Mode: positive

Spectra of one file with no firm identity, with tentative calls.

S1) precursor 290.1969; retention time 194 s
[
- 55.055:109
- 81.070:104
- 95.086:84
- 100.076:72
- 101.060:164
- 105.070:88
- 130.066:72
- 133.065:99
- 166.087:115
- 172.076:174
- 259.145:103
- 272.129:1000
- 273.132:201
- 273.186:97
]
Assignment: Fragments with one fitting formula: 101.060 C5H9O2+, 100.076 C5H10NO+, 95.086 C7H11+, 81.070 C6H9+, 55.055 C4H7+.

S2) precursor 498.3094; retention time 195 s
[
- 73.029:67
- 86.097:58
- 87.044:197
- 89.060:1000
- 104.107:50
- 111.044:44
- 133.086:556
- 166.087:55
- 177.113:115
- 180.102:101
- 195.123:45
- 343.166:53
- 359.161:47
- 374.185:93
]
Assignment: Fragments with one fitting formula: 133.086 C6H13O3+, 104.107 C5H14NO+, 89.060 C4H9O2+, 87.044 C4H7O2+, 86.097 C5H12N+, 73.029 C3H5O2+. Commonly read as 133.086 (polyethylene glycol unit), 89.060 (polyethylene glycol unit), though other structures fit.

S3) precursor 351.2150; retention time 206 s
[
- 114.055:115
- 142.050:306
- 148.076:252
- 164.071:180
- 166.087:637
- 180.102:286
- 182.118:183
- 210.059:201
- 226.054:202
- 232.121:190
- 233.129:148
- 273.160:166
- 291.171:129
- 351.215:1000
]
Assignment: Best ion formula, uncertain: C18H32NaO5+. The call may need more than this one scan. Much of the strong signal is not assigned to this ion.

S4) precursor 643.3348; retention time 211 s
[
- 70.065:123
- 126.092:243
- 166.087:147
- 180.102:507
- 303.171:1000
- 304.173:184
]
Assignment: Fragments with one fitting formula: 126.092 C7H12NO+, 70.065 C4H8N+.

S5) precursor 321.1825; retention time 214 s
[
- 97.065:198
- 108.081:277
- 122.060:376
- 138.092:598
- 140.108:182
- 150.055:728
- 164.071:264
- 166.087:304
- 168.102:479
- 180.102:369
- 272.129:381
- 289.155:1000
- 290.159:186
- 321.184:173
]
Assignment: Fragments with one fitting formula: 166.087 C9H12NO2+, 140.108 C8H14NO+, 138.092 C8H12NO+, 122.060 C7H8NO+, 108.081 C7H10N+, 97.065 C6H9O+.

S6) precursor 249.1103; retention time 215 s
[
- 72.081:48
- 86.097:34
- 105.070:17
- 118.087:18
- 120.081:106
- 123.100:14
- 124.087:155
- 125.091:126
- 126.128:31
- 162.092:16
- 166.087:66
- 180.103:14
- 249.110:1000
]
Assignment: Fragments with one fitting formula: 124.087 C6H10N3+, 120.081 C8H10N+, 118.087 C5H12NO2+, 105.070 C8H9+, 86.097 C5H12N+, 72.081 C4H10N+. Commonly read as 120.081 (phenylalanine immonium), 86.097 (leucine or isoleucine immonium), though other structures fit.

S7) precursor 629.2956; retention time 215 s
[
- 126.092:122 [C7H12NO+]
- 132.042:152 [C6H7NNaO+]
- 166.087:127 [C9H12NO2+]
- 168.102:96 [C9H14NO2+]
- 180.102:1000 [C10H14NO2+]
- 181.106:114
- 202.084:669 [C10H13NNaO2+]
- 204.064:439 [C9H11NNaO3+]
- 303.170:308 [C17H23N2O3+]
- 325.153:153 [C17H22N2NaO3+]
- 327.132:621
- 328.136:86
- 329.148:435 [C16H22N2NaO4+]
- 329.184:158
]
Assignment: Best ion formula, uncertain: C33H42N4NaO7+. Estimated probability 0.56.

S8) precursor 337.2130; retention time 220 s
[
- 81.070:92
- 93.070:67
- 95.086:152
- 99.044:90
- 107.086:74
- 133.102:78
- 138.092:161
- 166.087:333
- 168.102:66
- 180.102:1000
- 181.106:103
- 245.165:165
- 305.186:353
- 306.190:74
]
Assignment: Mass differences fit CH4O to 305.186. Candidate ion formulas, none certain: C18H29N2O4+ (score 0.58, explains 92%). The first would be C18H28N2O4 as [M+H]+. If C18H29N2O4+: fragment formulas: 305.186 C17H25N2O3+, 245.165 C15H21N2O+, 180.102 C10H14NO2+, 168.102 C9H14NO2+, 166.087 C9H12NO2+, 138.092 C8H12NO+, 133.102 C10H13+, 107.086 C8H11+, 99.044 C5H7O2+, 95.086 C7H11+, 93.070 C7H9+, 81.070 C6H9+.

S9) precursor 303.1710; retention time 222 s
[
- 95.086:20
- 124.076:148 [C7H10NO+]
- 125.060:35
- 138.092:37
- 166.087:21
- 175.076:54 [C11H11O2+]
- 180.102:1000 [C10H14NO2+]
- 181.106:84
- 201.055:37
- 221.154:23
- 251.107:44
- 251.165:21
- 269.117:170
- 303.171:35 [precursor]
]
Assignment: Best ion formula, uncertain: C17H23N2O3+. Estimated probability 0.53.

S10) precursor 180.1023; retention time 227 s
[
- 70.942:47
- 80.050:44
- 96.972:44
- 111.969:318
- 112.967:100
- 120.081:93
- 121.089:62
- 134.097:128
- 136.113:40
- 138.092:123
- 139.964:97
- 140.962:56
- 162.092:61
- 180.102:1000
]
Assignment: The ion is C10H14NO2+.

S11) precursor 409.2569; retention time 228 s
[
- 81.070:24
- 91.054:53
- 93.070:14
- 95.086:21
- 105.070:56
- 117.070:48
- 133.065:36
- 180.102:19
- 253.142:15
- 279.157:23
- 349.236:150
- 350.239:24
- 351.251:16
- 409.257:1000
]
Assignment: Mass differences fit C2H4O2 to 349.236. Fragments with one fitting formula: 117.070 C9H9+, 105.070 C8H9+, 95.086 C7H11+, 93.070 C7H9+, 91.054 C7H7+, 81.070 C6H9+. Commonly read as 91.054 (benzyl or tropylium), though other structures fit. Candidate ion formulas, none certain: C21H38NaO6+ (score 0.10, explains 81%).

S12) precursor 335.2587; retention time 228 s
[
- 67.055:498 [C5H7+]
- 81.034:816 [C5H5O+]
- 81.070:489 [C6H9+]
- 91.054:1000 [C7H7+]
- 93.070:404 [C7H9+]
- 95.086:427 [C7H11+]
- 109.101:663 [C8H13+]
- 121.102:354 [C9H13+]
- 127.112:832 [C8H15O+]
- 131.086:382 [C10H11+]
- 145.102:367 [C11H13+]
- 158.118:358
- 179.071:596 [C10H11O3+]
- 210.113:350
]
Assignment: Tentatively the lipid FA 20:4;O methyl ester (C21H34O3, [M+H]+). Estimated probability 0.50.

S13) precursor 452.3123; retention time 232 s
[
- 81.070:106 [C6H9+]
- 95.086:103 [C7H11+]
- 110.072:118 [C5H8N3+]
- 111.055:108 [C5H7N2O+]
- 121.101:102 [C9H13+]
- 133.102:93 [C10H13+]
- 251.179:153
- 283.206:104
- 365.284:305
- 383.295:210
- 401.306:133
- 406.307:572 [C23H40N3O3+]
- 407.312:160
- 452.312:1000 [precursor]
]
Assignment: Best ion formula, uncertain: C24H42N3O5+. The call may need more than this one scan. Estimated probability 0.60.

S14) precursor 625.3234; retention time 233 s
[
- 55.055:244 [C4H7+]
- 83.086:159 [C6H11+]
- 126.092:243 [C7H12NO+]
- 180.102:1000 [C10H14NO2+]
- 192.103:209 [C11H14NO2+]
- 210.113:220 [C11H16NO3+]
- 289.155:72 [C16H21N2O3+]
- 301.155:230 [C17H21N2O3+]
- 303.172:72 [C17H23N2O3+]
- 313.153:264 [C15H23NO6+•]
- 329.174:163 [C18H23N3O3+•]
- 343.167:63 [C19H23N2O4+]
- 464.218:179 [C26H30N3O5+]
- 482.230:173 [C26H32N3O6+]
]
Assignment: Best ion formula, uncertain: C33H45N4O8+. Another ion of the same compound would help confirm this. Estimated probability 0.84.

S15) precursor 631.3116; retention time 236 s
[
- 148.074:73 [C7H11NNaO+]
- 180.102:206 [C10H14NO2+]
- 202.084:371 [C10H13NNaO2+]
- 295.143:107 [C16H20N2NaO2+]
- 297.158:103 [C16H22N2NaO2+]
- 313.153:620 [C16H22N2NaO3+]
- 314.156:143
- 315.168:1000 [C16H24N2NaO3+]
- 316.171:67
- 327.132:246
- 328.136:81
- 331.163:91
- 341.147:54
- 381.143:58
]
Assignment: Best ion formula, uncertain: C33H44N4NaO7+. Estimated probability 0.63.

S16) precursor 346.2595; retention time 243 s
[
- 67.055:192 [C5H7+]
- 81.070:289 [C6H9+]
- 95.086:289 [C7H11+]
- 109.102:251 [C8H13+]
- 121.102:242 [C9H13+]
- 139.112:234 [C9H15O+]
- 155.107:256 [C9H15O2+]
- 173.118:185 [C9H17O3+]
- 193.123:233
- 211.134:459
- 275.201:273 [C18H27O2+]
- 277.217:419
- 293.212:544 [C18H29O3+]
- 295.227:1000
]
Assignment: Likely formula C18H32O5 ([M+NH4]+, ion C18H36NO5+). Estimated probability 0.96.

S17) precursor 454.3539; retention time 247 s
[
- 81.070:272 [C6H9+]
- 95.086:357 [C7H11+]
- 109.101:286 [C8H13+]
- 121.102:256 [C9H13+]
- 129.091:558 [C7H13O2+]
- 133.102:256 [C10H13+]
- 147.117:312 [C11H15+]
- 159.117:256 [C12H15+]
- 365.285:282 [C26H37O+]
- 383.295:334 [C26H39O2+]
- 385.311:992
- 401.305:1000 [C26H41O3+]
- 402.309:360
- 403.322:424
]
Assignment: Best ion formula, uncertain: C26H48NO5+. Estimated probability 0.54.

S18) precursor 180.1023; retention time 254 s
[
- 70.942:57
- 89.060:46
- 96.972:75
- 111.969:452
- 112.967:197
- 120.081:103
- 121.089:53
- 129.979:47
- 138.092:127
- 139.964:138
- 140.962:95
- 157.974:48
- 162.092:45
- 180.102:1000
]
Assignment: Best ion formula, uncertain: C10H14NO2+.

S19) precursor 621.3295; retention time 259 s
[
- 180.102:691 [C10H14NO2+]
- 271.145:292 [C16H19N2O2+]
- 299.140:767 [C17H19N2O3+]
- 301.156:423 [C17H21N2O3+]
- 329.096:251
- 346.192:549 [C22H24N3O+]
- 348.208:731 [C22H26N3O+]
- 406.215:241
- 413.172:243 [C22H25N2O6+]
- 464.220:1000 [C26H30N3O5+]
- 465.226:351
]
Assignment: Likely formula C34H44N4O7 ([M+H]+, ion C34H45N4O7+). Estimated probability 0.71.

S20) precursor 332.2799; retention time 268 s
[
- 67.055:237 [C5H7+]
- 69.070:163 [C5H9+]
- 81.070:201 [C6H9+]
- 83.086:109 [C6H11+]
- 95.086:229 [C7H11+]
- 109.102:554 [C8H13+]
- 121.102:93 [C9H13+]
- 155.107:1000 [C9H15O2+]
- 156.110:107
- 161.133:108 [C12H17+]
- 173.118:996 [C9H17O3+]
- 174.121:116
- 179.144:89 [C12H19O+]
- 279.232:156 [C18H31O2+]
]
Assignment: Likely formula C18H34O4 ([M+NH4]+, ion C18H38NO4+). Estimated probability 0.86.

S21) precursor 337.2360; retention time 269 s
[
- 67.055:114 [C5H7+]
- 81.070:206 [C6H9+]
- 93.070:128 [C7H9+]
- 95.086:198 [C7H11+]
- 105.070:59 [C8H9+]
- 107.086:116 [C8H11+]
- 109.102:108 [C8H13+]
- 119.086:70 [C9H11+]
- 121.102:133 [C9H13+]
- 133.102:84 [C10H13+]
- 135.117:87 [C10H15+]
- 147.117:58 [C11H15+]
- 301.217:60
- 337.236:1000 [precursor]
]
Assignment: Tentatively the lipid FA 18:1;O2 (C18H34O4, [M+Na]+). Another ion of the same compound would help confirm this. Estimated probability 0.68.

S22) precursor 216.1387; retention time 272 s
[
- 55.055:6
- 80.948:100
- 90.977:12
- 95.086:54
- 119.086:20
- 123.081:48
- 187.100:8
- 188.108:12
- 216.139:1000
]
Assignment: Mass differences fit C2H4 to 188.108. Fragments with one fitting formula: 123.081 C8H11O+, 119.086 C9H11+, 95.086 C7H11+, 55.055 C4H7+.

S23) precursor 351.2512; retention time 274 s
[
- 67.055:26 [C5H7+]
- 81.034:41 [C5H5O+]
- 81.070:47 [C6H9+]
- 93.070:20 [C7H9+]
- 95.086:39 [C7H11+]
- 109.101:17 [C8H13+]
- 121.102:19 [C9H13+]
- 133.102:17 [C10H13+]
- 141.053:43 [C5H10NaO3+]
- 179.071:26
- 195.139:30 [C12H19O2+]
- 310.143:51
- 317.175:107
- 351.251:1000 [precursor]
]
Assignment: Likely formula C19H36O4 ([M+Na]+, ion C19H36NaO4+). Estimated probability 0.97.
Structure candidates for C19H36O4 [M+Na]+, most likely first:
- 0.14 Avocadene 1-acetate, C=CCCCCCCCCCCCC(O)CC(O)COC(C)=O
- 0.86 something else

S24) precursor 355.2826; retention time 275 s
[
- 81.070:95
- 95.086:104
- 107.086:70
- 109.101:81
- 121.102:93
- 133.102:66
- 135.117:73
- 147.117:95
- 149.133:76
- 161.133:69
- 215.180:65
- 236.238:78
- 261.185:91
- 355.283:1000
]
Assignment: Fragments with one fitting formula: 149.133 C11H17+, 147.117 C11H15+, 135.117 C10H15+, 133.102 C10H13+, 121.102 C9H13+, 109.101 C8H13+, 107.086 C8H11+, 95.086 C7H11+, 81.070 C6H9+.

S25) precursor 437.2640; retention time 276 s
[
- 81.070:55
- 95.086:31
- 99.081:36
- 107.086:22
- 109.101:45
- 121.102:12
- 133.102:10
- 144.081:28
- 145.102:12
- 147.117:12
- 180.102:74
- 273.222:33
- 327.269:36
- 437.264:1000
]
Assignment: Fragments with one fitting formula: 147.117 C11H15+, 145.102 C11H13+, 144.081 C10H10N+, 133.102 C10H13+, 121.102 C9H13+, 109.101 C8H13+, 107.086 C8H11+, 99.081 C6H11O+, 95.086 C7H11+, 81.070 C6H9+.

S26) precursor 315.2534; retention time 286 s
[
- 67.055:666 [C5H7+]
- 69.070:270 [C5H9+]
- 71.086:314 [C5H11+]
- 81.070:947 [C6H9+]
- 93.070:253 [C7H9+]
- 95.086:1000 [C7H11+]
- 107.086:248 [C8H11+]
- 109.102:541 [C8H13+]
- 121.102:289 [C9H13+]
- 123.117:272 [C9H15+]
- 133.102:265 [C10H13+]
- 135.117:239 [C10H15+]
- 147.117:281 [C11H15+]
- 279.232:673 [C18H31O2+]
]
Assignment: Likely formula C18H34O4 ([M+H]+, ion C18H35O4+). Estimated probability 0.92.

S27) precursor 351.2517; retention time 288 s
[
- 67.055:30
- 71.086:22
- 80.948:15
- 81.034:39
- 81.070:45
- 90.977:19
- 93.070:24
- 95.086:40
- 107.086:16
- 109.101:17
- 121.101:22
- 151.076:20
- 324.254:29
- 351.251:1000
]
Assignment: Fragments with one fitting formula: 121.101 C9H13+, 109.101 C8H13+, 107.086 C8H11+, 95.086 C7H11+, 93.070 C7H9+, 81.070 C6H9+, 81.034 C5H5O+, 71.086 C5H11+, 67.055 C5H7+.

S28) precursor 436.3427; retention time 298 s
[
- 69.070:149 [C5H9+]
- 81.070:525 [C6H9+]
- 95.086:267 [C7H11+]
- 99.081:476 [C6H11O+]
- 107.086:142 [C8H11+]
- 109.102:420 [C8H13+]
- 135.117:147 [C10H15+]
- 151.076:625 [C9H11O2+]
- 191.107:1000 [C12H15O2+]
- 205.123:293 [C13H17O2+]
- 255.211:224
- 273.222:308 [C19H29O+]
- 383.332:222
- 436.343:178 [precursor]
]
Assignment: Likely formula C26H42O4 ([M+NH4]+, ion C26H46NO4+). Estimated probability 0.72.

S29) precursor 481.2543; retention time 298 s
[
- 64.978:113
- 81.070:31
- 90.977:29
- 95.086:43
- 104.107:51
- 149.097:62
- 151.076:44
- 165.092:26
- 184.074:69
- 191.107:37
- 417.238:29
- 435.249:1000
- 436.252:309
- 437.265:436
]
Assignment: Mass differences fit CO2 to 437.265, CH2O2 to 435.249. Fragments with one fitting formula: 149.097 C10H13O+, 104.107 C5H14NO+.
